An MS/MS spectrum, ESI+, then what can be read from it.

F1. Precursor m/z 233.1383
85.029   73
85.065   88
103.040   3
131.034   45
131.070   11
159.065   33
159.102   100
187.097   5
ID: [M+H]+ of C11H20O5, probably diethyl 2-ethoxypentanedioate, CCOC(=O)CCC(OCC)C(=O)OCC. (p = 0.72). Retention time: 479 s.
Ranked candidates for C11H20O5 [M+H]+: diethyl 2-ethoxypentanedioate, CCOC(=O)CCC(OCC)C(=O)OCC, p=0.72; none of these, p=0.28
Peak formulas, by exact mass: m/z 85.029 C4H5O2+ (loss of C7H16O3); m/z 85.065 C5H9O+ (loss of C6H12O4); m/z 131.034 C5H7O4+ (loss of C6H14O); m/z 131.070 C6H11O3+ from *C(OCC)C(=O)OCC; m/z 159.065 C7H11O4+ (loss of C4H10O); m/z 159.102 C8H15O3+ (loss of C3H6O2); m/z 187.097 C9H15O4+ (loss of C2H6O)

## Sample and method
Instrument: Q Exactive
Study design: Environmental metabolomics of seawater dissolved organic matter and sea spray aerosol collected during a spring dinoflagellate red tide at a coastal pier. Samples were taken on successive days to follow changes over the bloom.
Method: positive mode
Run type: blank
Title: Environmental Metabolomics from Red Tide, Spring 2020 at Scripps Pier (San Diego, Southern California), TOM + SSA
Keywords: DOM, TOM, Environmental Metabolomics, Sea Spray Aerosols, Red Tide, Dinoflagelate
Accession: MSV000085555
